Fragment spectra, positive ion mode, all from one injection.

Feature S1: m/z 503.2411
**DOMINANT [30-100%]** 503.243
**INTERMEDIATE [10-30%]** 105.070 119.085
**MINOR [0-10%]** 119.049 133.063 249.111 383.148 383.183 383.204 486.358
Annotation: Fragments with one fitting formula: 119.085 C9H11+, 105.070 C8H9+. No confident formula. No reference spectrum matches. RT 100 s.

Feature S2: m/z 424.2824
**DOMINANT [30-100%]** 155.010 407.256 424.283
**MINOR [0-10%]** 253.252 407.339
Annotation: Neutral losses: NH3 to 407.256. Formula candidates: C20H43NO6P+ (score 0.83, explains 88%); C25H39NNaO3+ (score 0.09, explains 88%). Assuming C20H43NO6P+: main product ions: 407.256 C20H40O6P+, 253.252 C17H33O+, 155.010 C3H8O5P+. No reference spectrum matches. RT 106 s.

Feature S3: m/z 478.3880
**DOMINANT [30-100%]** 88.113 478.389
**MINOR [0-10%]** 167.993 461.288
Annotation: Tentative composition C29H52NO4+. Likely class: Steroids and steroid derivatives. Estimated probability 0.63. RT 131 s.
Peak formulas, by exact mass: 88.113 C5H14N+; 478.389 C29H52NO4+ (precursor)

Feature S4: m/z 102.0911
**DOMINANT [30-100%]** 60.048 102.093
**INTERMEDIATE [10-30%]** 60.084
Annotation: Tentative composition C5H12NO+. RT 132 s.

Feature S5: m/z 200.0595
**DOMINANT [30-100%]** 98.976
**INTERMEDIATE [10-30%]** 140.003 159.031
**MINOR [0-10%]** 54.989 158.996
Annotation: Reads as calcium adduct ion (CaC7H14NO3+). Estimated probability 0.58. RT 132 s.

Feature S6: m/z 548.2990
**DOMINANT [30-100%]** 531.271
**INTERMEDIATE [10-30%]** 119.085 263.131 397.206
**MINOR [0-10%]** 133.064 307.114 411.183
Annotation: Likely formula C33H38O6 ([M+NH4]+, ion C33H42NO6+). Estimated probability 0.90. RT 134 s.
Peak formulas, by exact mass: 119.085 C9H11+; 133.064 C9H9O+; 263.131 C18H17NO+•; 531.271 C33H39O6+ (NH3 lost)

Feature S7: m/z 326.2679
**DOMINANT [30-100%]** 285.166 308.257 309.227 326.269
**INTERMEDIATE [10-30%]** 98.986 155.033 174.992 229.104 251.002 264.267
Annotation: Neutral losses: H2O to 308.257. No confident formula. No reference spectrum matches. RT 138 s.

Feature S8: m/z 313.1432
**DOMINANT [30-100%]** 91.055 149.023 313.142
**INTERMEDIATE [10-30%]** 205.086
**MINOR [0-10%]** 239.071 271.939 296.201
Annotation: [M+H]+ of C19H20O4; probably Benzyl butyl phthalate, CCCCOC(=O)c1ccccc1C(=O)OCc1ccccc1 or a near isomer. Estimated probability 0.81. RT 140 s.
Peak formulas, by exact mass: 91.055 C7H7+; 149.023 C8H5O3+; 205.086 C12H13O3+; 239.071 C15H11O3+ (C4H10O lost); 313.142 C19H21O4+ (precursor)
Chance of each structure for C19H20O4 [M+H]+: Benzyl butyl phthalate, CCCCOC(=O)c1ccccc1C(=O)OCc1ccccc1: 0.45; other: 0.55

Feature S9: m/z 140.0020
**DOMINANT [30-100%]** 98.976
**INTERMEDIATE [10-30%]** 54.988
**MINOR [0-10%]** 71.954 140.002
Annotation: Likely inorganic or metal-containing ion. Estimated probability 0.80. RT 149 s.

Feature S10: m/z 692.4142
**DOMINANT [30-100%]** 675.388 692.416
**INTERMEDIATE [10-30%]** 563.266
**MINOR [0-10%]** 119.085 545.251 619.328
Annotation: Neutral losses: NH3 to 675.388. Fragments with one fitting formula: 119.085 C9H11+. No confident formula. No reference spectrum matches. RT 154 s.

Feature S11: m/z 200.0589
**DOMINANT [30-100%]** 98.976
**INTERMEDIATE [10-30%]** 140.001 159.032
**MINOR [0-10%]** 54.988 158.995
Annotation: Reads as calcium adduct ion (CaC7H14NO3+). Estimated probability 0.58. RT 155 s.

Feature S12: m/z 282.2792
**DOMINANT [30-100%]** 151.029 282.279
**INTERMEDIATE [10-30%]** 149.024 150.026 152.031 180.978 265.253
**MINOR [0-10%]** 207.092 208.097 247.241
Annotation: Tentative composition C18H36NO+. RT 160 s.

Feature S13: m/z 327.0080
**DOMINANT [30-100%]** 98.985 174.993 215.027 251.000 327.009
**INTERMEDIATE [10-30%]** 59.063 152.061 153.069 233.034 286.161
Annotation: Likely formula C9H18Cl3O4P ([M+H]+, ion C9H19Cl3O4P+). RT 161 s.

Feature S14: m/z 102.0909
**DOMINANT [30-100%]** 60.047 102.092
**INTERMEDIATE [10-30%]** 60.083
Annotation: Tentative composition C5H12NO+. RT 174 s.

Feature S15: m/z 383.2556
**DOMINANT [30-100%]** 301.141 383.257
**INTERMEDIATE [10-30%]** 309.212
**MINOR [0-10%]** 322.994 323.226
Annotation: Composition C20H40KO4+; not identified further. This ion alone may not settle the call. RT 188 s.

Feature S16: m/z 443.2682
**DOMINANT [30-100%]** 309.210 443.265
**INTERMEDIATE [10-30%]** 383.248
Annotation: Neutral losses: C2H4O2 to 383.248. Formula candidates: C21H39N4O4S+ (score 0.13, explains 100%). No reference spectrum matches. RT 191 s.

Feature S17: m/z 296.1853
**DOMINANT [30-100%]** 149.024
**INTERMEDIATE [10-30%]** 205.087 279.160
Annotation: [M+NH4]+ of C16H22O4; probably Dibutyl phthalate, CCCCOC(=O)c1ccccc1C(=O)OCCCC or a near isomer. Likely class: Benzene and substituted derivatives. Estimated probability 0.90. RT 192 s.
Peak formulas, by exact mass: 149.024 C8H5O3+; 279.160 C16H23O4+ (NH3 lost)
Chance of each structure for C16H22O4 [M+NH4]+: Dibutyl phthalate, CCCCOC(=O)c1ccccc1C(=O)OCCCC: 0.45; Diisobutyl phthalate, CC(C)COC(=O)c1ccccc1C(=O)OCC(C)C: 0.03; other: 0.52

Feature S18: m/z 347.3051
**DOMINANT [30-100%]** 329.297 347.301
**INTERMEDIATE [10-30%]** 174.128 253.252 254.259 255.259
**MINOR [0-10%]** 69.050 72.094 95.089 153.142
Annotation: Formula candidates: C22H39N2O+ (score 0.92, explains 54%). Top candidate: [M+H]+ of C22H38N2O. Assuming C22H39N2O+: fragment formulas: 329.297 C22H37N2+, 253.252 C17H33O+, 174.128 C12H16N+. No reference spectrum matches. RT 192 s.

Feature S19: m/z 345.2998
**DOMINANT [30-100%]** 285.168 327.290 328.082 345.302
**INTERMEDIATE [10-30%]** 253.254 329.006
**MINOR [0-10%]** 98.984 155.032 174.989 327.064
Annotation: Composition C20H41O4+; not identified further. A better scan would help confirm this. RT 197 s.

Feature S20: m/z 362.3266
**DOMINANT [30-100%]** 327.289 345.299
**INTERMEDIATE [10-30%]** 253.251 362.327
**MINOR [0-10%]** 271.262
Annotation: Likely the lipid MG 17:0 (C20H40O4, [M+NH4]+). Estimated probability 0.83. RT 198 s.
Peak formulas, by exact mass: 253.251 C17H33O+; 271.262 C17H35O2+ (C3H9NO2 lost); 327.289 C20H39O3+ (H2O + NH3 lost); 345.299 C20H41O4+ (NH3 lost); 362.327 C20H44NO4+ (precursor)

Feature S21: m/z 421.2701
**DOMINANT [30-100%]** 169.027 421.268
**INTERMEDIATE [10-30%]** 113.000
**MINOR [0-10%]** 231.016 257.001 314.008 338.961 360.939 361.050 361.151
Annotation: Formula candidates: C21H42O6P+ (score 0.10, explains 33%). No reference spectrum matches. RT 198 s.

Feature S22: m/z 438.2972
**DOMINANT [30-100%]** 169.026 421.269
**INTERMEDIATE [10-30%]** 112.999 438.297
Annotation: Neutral losses: NH3 to 421.269. Formula candidates: C21H45NO6P+ (score 0.73, explains 93%); C26H41NNaO3+ (score 0.20, explains 93%). Assuming C21H45NO6P+: fragment formulas: 421.269 C21H42O6P+, 169.026 C4H10O5P+, 112.999 CH6O4P+. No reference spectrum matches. RT 198 s.

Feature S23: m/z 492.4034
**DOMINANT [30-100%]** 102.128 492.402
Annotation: Tentative composition C30H54NO4+. Estimated probability 0.81. RT 201 s.

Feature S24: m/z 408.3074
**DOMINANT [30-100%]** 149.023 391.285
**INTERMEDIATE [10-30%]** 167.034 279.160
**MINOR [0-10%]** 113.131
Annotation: Likely formula C24H38O4 ([M+NH4]+, ion C24H42NO4+). Estimated probability 0.87. RT 205 s.
Peak formulas, by exact mass: 149.023 C8H5O3+; 167.034 C8H7O4+; 279.160 C16H23O4+; 391.285 C24H39O4+ (NH3 lost)
Chance of each structure for C24H38O4 [M+NH4]+: Bis(2-ethylhexyl) terephthalate, CCCCC(CC)COC(=O)c1ccc(C(=O)OCC(CC)CCCC)cc1: 0.30; bis(2-ethylhexyl) benzene-1,3-dicarboxylate, CCCCC(CC)COC(=O)c1cccc(C(=O)OCC(CC)CCCC)c1: 0.09; dioctyl benzene-1,4-dicarboxylate, CCCCCCCCOC(=O)c1ccc(C(=O)OCCCCCCCC)cc1: 0.06; bis(6-methylheptyl) benzene-1,3-dicarboxylate, CC(C)CCCCCOC(=O)c1cccc(C(=O)OCCCCCC(C)C)c1: 0.04; dioctyl benzene-1,3-dicarboxylate, CCCCCCCCOC(=O)c1cccc(C(=O)OCCCCCCCC)c1: 0.04; other: 0.47

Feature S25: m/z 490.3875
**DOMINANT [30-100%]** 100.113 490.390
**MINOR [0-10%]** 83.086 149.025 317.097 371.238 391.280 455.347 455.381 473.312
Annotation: Tentative composition C30H52NO4+. A better scan would help confirm this. RT 211 s.

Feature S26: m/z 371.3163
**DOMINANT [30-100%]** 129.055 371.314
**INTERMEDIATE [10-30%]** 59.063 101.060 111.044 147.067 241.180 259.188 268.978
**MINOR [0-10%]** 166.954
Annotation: Fragments with one fitting formula: 129.055 C6H9O3+, 101.060 C5H9O2+. No confident formula. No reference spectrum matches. RT 214 s.

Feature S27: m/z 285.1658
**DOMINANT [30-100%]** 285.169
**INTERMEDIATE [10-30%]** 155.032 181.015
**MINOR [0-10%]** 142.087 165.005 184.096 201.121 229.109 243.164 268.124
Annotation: No confident formula. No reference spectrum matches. RT 244 s.

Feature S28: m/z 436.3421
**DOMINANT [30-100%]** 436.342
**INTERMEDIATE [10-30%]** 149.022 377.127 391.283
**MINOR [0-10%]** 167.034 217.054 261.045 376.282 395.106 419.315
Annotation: Neutral losses: NH3 to 419.315, C2H7N to 391.283. No confident formula. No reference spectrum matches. RT 247 s.

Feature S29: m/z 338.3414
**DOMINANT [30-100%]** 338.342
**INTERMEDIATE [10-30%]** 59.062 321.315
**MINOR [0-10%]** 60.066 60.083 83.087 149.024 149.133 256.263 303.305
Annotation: Composition C22H44NO+; not identified further. RT 255 s.

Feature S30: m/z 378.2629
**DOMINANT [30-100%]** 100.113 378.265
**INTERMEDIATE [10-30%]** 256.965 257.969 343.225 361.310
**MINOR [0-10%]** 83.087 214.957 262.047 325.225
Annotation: Tentative composition C22H36NO4+. Estimated probability 0.70. RT 259 s.
Peak formulas, by exact mass: 100.113 C6H14N+; 343.225 C22H31O3+ (H2O + NH3 lost); 378.265 C22H36NO4+ (precursor)

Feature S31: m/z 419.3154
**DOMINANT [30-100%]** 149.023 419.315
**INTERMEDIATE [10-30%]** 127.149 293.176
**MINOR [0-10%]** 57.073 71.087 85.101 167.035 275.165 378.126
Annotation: [M+H]+ of C26H42O4; probably Diisononyl phthalate, CC(C)CCCCCCOC(=O)c1ccccc1C(=O)OCCCCCCC(C)C or a near isomer. Likely class: Benzene and substituted derivatives. Estimated probability 0.76. RT 262 s.
Peak formulas, by exact mass: 85.101 C6H13+; 127.149 C9H19+; 149.023 C8H5O3+; 167.035 C8H7O4+; 275.165 C17H23O3+; 293.176 C17H25O4+; 419.315 C26H43O4+ (precursor)
Chance of each structure for C26H42O4 [M+H]+: Diisononyl phthalate, CC(C)CCCCCCOC(=O)c1ccccc1C(=O)OCCCCCCC(C)C: 0.76; Bis(3,5,5-trimethylhexyl) phthalate, CC(CCOC(=O)c1ccccc1C(=O)OCCC(C)CC(C)(C)C)CC(C)(C)C: 0.08; other: 0.16

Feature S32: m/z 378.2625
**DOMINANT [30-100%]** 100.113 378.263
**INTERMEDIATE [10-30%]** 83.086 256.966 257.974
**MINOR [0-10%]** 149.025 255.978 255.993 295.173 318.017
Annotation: Likely formula C22H35NO4 ([M+H]+, ion C22H36NO4+). A better scan would help confirm this. Estimated probability 0.76. RT 291 s.
Peak formulas, by exact mass: 83.086 C6H11+; 100.113 C6H14N+; 378.263 C22H36NO4+ (precursor)
Chance of each structure for C22H35NO4 [M+H]+: CCCCCCCCOC(=O)c1ccccc1C(=O)OCCN(CC)CC: 0.12; other: 0.88

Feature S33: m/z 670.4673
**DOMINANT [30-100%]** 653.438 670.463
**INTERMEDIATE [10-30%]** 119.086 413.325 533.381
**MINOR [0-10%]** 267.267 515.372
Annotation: Likely formula C40H60O7 ([M+NH4]+, ion C40H64NO7+). Estimated probability 0.79. RT 326 s.
Peak formulas, by exact mass: 119.086 C9H11+; 267.267 C18H35O+; 413.325 C24H45O5+; 515.372 C32H51O5+; 533.381 C32H53O6+; 653.438 C40H61O7+ (NH3 lost); 670.463 C40H64NO7+ (precursor)
Chance of each structure for C40H60O7 [M+NH4]+: CCCCCCCCCCCCCCCCCC(=O)OCC(O)C1OC(c2ccc(C)cc2)OC2COC(c3ccc(C)cc3)OC21: 0.30; CCCCCCCCCCCCCCCCCC(=O)OCC(O)C1OC(c2ccc(C)c(C)c2)OC2COC(c3ccccc3)OC21 (in silico): 0.03; CCCCCCCCCCCCCCCC(=O)OCC(O)C1OC(c2ccc(CC)cc2)OC2COC(c3ccc(CC)cc3)OC21 (in silico): 0.03; other: 0.64

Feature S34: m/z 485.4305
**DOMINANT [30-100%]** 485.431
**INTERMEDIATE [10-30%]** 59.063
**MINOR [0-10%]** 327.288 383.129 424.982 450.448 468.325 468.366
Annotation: Composition C28H57N2O4+; not identified further. This ion alone may not settle the call. RT 327 s.

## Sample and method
Method: reversed-phase LC-MS QTOF positive mode
Material: lipid standards
Run type: standard
Project: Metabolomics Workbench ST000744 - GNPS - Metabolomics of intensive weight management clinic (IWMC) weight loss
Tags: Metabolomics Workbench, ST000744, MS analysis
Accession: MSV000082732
